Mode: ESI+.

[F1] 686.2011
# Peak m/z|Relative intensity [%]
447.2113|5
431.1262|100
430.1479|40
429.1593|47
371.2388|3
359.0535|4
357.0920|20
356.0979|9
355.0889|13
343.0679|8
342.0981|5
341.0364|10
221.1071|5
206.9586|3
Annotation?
Reads as siloxane background ion. A better scan would help confirm this. Retention time: 15 s.

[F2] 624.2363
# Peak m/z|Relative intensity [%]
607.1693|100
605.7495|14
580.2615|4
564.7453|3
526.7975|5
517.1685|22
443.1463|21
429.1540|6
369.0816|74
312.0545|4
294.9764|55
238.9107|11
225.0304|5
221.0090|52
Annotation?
Reads as siloxane background ion. A better scan would help confirm this. Retention time: 26 s.

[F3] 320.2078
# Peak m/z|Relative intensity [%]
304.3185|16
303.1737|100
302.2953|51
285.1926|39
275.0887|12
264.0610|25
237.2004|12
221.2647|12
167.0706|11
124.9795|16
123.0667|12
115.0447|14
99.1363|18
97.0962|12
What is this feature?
Low-mass fragments fit 123.0667 C5H7N4+. Retention time: 299 s.

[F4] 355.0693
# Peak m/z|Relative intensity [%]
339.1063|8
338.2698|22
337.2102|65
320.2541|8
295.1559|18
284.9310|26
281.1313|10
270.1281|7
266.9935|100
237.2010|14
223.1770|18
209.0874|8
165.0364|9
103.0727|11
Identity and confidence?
Reads as siloxane background ion. A better scan would help confirm this. Retention time: 316 s.

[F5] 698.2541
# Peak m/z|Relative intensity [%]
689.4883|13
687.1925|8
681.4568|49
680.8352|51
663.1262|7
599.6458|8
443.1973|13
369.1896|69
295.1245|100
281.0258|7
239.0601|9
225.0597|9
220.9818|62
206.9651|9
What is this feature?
Reads as siloxane background ion. A better scan would help confirm this. Retention time: 335 s.

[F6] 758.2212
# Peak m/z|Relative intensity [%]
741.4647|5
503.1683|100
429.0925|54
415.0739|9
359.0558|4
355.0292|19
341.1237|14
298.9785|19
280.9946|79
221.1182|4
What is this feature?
Reads as siloxane background ion. A better scan would help confirm this. Retention time: 403 s.

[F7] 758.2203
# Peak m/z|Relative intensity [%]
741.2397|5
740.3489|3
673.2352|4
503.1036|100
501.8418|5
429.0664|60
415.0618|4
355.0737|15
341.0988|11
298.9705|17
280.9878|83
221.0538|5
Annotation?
Reads as siloxane background ion. A better scan would help confirm this. Retention time: 466 s.

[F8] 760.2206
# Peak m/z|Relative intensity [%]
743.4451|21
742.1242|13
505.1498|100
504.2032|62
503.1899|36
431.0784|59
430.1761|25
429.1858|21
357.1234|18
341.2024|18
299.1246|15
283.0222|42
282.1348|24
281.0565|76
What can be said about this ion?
Reads as siloxane background ion. A better scan would help confirm this. Retention time: 517 s.

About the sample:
Species: Homo sapiens
Instrument: LTQ Orbitrap Velos
Material: Calu-3 2B4 cells
Time: 3 hours
Treatment: MERS-CoV expressing RFP infection
Method: lipidomics, positive mode
Title: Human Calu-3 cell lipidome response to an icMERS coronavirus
